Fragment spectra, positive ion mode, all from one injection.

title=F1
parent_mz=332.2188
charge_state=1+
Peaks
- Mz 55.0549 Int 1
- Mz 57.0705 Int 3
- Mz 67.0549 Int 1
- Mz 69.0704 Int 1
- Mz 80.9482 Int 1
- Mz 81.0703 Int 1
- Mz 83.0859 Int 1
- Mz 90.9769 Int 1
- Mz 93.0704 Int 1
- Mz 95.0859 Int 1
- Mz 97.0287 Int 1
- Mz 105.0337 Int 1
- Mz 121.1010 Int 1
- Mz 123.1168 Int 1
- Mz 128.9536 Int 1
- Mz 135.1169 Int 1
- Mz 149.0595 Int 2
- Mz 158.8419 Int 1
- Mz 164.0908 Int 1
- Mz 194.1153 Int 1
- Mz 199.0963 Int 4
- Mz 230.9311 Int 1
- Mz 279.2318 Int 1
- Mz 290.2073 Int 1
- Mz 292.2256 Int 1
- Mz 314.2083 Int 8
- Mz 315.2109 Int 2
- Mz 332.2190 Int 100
Best ion formula, uncertain: C18H31NNaO3+. (p = 0.65). RT = 4.9 min.
Peak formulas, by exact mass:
  m/z 332.2190 C18H31NNaO3+ precursor
  m/z 314.2083 C18H29NNaO2+ (loss of H2O)
  m/z 279.2318 C18H31O2+ (loss of NNaO)
  m/z 194.1153 C9H17NNaO2+
  m/z 149.0595 C9H9O2+
  m/z 135.1169 C10H15+
  m/z 123.1168 C9H15+
  m/z 121.1010 C9H13+
  m/z 105.0337 C7H5O+
  m/z 97.0287 C5H5O2+
  m/z 95.0859 C7H11+
  m/z 93.0704 C7H9+
  m/z 83.0859 C6H11+
  m/z 81.0703 C6H9+
  m/z 69.0704 C5H9+
  m/z 67.0549 C5H7+
  m/z 57.0705 C4H9+
  m/z 55.0549 C4H7+

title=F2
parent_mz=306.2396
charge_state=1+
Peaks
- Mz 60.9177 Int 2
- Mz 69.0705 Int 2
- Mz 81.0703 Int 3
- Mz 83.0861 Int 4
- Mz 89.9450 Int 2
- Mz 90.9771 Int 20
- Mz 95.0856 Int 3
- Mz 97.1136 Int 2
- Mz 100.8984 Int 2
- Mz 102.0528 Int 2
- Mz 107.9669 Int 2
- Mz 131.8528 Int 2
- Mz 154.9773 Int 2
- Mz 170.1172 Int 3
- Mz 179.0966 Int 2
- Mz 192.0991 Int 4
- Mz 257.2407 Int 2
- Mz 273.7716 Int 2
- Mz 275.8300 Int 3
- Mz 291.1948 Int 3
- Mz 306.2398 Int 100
Best ion formula, uncertain: C17H33NNaO2+. Another ion of the same compound would help confirm this. RT = 4.9 min

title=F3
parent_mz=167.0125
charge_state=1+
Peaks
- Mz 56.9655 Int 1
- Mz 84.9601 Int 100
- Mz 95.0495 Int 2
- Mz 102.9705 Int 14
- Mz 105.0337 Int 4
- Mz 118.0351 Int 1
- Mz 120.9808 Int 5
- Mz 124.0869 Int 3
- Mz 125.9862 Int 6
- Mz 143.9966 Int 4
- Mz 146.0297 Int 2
Likely inorganic or metal-containing ion. (p = 0.80). RT = 4.9 min

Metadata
Mass spectrometer: Q Exactive
Study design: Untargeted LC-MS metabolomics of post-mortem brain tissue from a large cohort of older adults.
Run type: blank
Project: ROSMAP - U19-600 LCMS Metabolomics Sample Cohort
